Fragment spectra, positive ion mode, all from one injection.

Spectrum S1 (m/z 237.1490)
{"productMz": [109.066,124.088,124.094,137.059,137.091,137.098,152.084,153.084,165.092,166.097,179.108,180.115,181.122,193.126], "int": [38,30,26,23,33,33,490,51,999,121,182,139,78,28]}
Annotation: Likely formula C14H20O3 ([M+H]+, ion C14H21O3+). Confidence 0.82. RT 311 s.
Fragment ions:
181.122 C11H17O2+ (loss of C3H4O)
179.108 C11H15O2+ (loss of C3H6O)
165.092 C10H13O2+ (loss of C4H8O)
Ranked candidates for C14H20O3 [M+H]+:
2-methoxy-2,5,7,8-tetramethyl-3,4-dihydrochromen-6-ol, COC1(C)CCc2c(C)c(O)c(C)c(C)c2O1 (21%)
Cc1c(C)c2c(c(C)c1O)CCC(C)(CO)O2 (12%)
2-ethyl-5,7,8-trimethyl-3,4-dihydrochromene-2,6-diol, CCC1(O)CCc2c(C)c(O)c(C)c(C)c2O1 (4%)
not listed (63%)

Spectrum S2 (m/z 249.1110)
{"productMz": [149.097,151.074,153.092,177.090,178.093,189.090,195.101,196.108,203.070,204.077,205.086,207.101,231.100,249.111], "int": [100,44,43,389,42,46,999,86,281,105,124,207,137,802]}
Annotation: Ion formula probably C14H17O4+. Confidence 0.61. RT 248 s.
Fragment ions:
249.111 C14H17O4+ (precursor)
231.100 C14H15O3+ (loss of H2O)
207.101 C12H15O3+ (loss of C2H2O)
205.086 C12H13O3+ (loss of C2H4O)
203.070 C12H11O3+ (loss of C2H6O)
195.101 C11H15O3+ (loss of C3H2O)
189.090 C12H13O2+ (loss of C2H4O2)
177.090 C11H13O2+ (loss of C3H4O2)
153.092 C9H13O2+ (loss of C5H4O2)
151.074 C9H11O2+ (loss of C5H6O2)
149.097 C10H13O+ (loss of C4H4O3)

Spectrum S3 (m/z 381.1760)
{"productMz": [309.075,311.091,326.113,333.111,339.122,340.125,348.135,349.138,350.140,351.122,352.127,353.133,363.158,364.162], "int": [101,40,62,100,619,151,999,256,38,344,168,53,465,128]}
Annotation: Likely formula C23H24O5 ([M+H]+, ion C23H25O5+). Confidence 0.87. RT 323 s.
Fragment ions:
363.158 C23H23O4+ (loss of H2O)
351.122 C21H19O5+ (loss of C2H6)
339.122 C20H19O5+ (loss of C3H6)
333.111 C21H17O4+ (loss of C2H8O)
311.091 C18H15O5+ (loss of C5H10)
309.075 C18H13O5+ (loss of C5H12)
Ranked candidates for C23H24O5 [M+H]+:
Penicitrinone A, Cc1c2c(c3oc4cc(=O)c(C)c5c-4c(c3c1O)OC(C)C5C)OC(C)C2C (39%)
CC=C(C)c1c(C)c(O)cc2oc3c4c(c(C)c(O)c3c(=O)c12)C(C)C(C)O4 (in silico) (3%)
not listed (58%)

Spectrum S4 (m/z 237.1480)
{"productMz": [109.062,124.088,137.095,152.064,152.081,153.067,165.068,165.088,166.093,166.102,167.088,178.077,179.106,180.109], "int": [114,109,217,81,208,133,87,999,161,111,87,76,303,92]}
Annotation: The ion is C14H21O3+. A better scan would help confirm this. Some main peaks are unassigned, so the spectrum may be mixed. RT 312 s.

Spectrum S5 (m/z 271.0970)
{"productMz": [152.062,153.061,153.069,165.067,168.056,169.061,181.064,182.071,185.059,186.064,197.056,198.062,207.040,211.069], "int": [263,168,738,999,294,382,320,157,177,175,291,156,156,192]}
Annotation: Likely formula C16H14O4 ([M+H]+, ion C16H15O4+). Some main peaks are unassigned, so the spectrum may be mixed. RT 312 s.

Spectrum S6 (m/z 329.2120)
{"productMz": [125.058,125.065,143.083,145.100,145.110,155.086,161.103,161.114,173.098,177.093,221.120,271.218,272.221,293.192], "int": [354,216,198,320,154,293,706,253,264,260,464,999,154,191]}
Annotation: Ion formula probably C21H29O3+. Some main peaks are unassigned, so the spectrum may be mixed. RT 311 s.

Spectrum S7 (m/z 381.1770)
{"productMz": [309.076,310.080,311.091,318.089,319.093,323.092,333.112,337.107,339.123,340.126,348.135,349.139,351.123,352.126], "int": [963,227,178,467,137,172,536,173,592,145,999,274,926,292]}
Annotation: Reads as metal adduct ion. Confidence 0.53. RT 323 s.

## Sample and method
Organism listed for the study: Fungi
Acquired on: Xevo G2-S QTof
Preparation in this study: Solid culture extracted with ethyl acetate, cleaned by C18 solid phase extraction; reverse phase C18 LC, Xevo G2-S QTof, ESI positive.
Sample metadata: medium: solid medium; method: Xevo G2-S QTof, ESI positive, reverse phase C18; extract: ethyl acetate (100%); material: fungal culture
Data set: Fungi from Brazilian amazon - MMSRG
Repository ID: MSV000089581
